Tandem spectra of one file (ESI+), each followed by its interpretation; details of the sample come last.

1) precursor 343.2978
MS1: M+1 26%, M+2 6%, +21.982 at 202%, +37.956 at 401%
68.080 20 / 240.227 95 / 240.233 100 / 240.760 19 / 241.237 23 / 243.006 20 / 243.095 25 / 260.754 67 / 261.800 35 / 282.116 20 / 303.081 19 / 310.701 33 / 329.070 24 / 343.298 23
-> Composition C19H39N2O3+; not identified further. This scan alone may not settle the call. Some main peaks are unassigned, so the spectrum may be mixed. Eluted at 9.8 min. CE 5.

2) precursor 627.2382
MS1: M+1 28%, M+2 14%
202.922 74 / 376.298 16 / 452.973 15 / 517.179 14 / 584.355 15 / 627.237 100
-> Formula candidates: C26H44O15P+ 0.36. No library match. Eluted at 10.1 min. CE 5.

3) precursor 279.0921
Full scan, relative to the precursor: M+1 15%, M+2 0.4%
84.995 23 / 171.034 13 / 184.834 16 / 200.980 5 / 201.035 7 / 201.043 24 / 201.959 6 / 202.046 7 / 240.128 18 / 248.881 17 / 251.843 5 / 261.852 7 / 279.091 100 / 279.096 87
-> Tentatively Triphenylphosphine oxide, O=P(c1ccccc1)(c1ccccc1)c1ccccc1 (C18H15OP, [M+H]+). Eluted at 9.8 min. CE 5.

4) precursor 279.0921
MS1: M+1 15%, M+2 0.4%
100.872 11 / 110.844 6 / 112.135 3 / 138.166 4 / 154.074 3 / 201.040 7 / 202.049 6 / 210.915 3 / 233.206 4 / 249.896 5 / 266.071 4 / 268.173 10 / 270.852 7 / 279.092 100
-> Composition C18H16OP+; not identified further. This scan alone may not settle the call. Eluted at 9.8 min. CE 5.

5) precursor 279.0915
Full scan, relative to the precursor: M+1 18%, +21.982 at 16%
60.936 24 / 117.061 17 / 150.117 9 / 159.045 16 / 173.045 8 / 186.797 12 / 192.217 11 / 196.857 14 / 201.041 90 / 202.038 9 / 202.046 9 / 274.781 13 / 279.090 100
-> Composition C18H16OP+; not identified further. Eluted at 9.9 min. CE 5.

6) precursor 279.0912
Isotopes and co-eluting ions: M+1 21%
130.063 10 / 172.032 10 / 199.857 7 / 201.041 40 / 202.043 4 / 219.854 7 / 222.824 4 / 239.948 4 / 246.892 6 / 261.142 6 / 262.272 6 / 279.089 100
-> Composition C18H16OP+; not identified further. This scan alone may not settle the call. Eluted at 10.1 min. CE 5.

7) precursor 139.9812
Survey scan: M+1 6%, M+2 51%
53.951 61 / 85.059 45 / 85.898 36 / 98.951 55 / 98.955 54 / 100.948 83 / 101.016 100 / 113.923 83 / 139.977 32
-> Likely inorganic or metal-containing ion. This scan alone may not settle the call. Confidence 0.78. Eluted at 9.9 min. CE 5.

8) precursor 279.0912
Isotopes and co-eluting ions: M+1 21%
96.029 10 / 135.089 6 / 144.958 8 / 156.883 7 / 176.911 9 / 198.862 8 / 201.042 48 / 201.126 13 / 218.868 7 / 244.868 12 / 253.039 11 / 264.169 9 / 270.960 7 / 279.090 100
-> Tentative composition C18H16OP+. Eluted at 10.1 min. CE 5.

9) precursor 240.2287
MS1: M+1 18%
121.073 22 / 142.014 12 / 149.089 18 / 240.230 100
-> Tentative composition C15H30NO+. Possibly formed in the source. Eluted at 9.8 min. CE 5.

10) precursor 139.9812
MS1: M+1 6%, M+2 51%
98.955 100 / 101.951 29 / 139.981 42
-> Likely inorganic or metal-containing ion. This scan alone may not settle the call. Confidence 0.78. Eluted at 9.9 min. CE 5.

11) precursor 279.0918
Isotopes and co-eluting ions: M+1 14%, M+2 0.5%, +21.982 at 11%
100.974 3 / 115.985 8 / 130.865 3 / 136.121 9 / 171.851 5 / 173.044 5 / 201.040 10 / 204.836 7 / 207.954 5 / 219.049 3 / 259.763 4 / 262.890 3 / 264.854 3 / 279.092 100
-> Composition C18H16OP+; not identified further. This scan alone may not settle the call. Eluted at 9.6 min. CE 5.

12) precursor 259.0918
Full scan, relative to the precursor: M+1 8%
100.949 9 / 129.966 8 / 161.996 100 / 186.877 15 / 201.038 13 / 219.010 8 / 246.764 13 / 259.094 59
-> Formula candidates: C10H15N2O6+ 0.16. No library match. Eluted at 9.8 min. CE 5.

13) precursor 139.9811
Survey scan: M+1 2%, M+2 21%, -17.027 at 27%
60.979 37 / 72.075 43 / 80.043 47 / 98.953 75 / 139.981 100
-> Likely inorganic or metal-containing ion. This scan alone may not settle the call. Confidence 0.78. Eluted at 9.7 min. CE 5.

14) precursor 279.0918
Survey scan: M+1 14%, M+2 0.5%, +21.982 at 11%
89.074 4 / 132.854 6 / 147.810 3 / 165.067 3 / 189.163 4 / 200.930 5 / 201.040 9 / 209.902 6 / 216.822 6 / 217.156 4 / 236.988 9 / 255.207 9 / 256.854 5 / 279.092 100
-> Composition C18H16OP+; not identified further. This scan alone may not settle the call. Eluted at 9.6 min. CE 5.

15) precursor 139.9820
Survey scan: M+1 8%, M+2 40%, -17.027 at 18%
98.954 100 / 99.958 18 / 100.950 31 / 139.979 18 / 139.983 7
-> Likely inorganic or metal-containing ion. This scan alone may not settle the call. Confidence 0.78. Eluted at 10.3 min. CE 5.

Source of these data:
Mass spectrometer: Waters SYNAPT G2-S
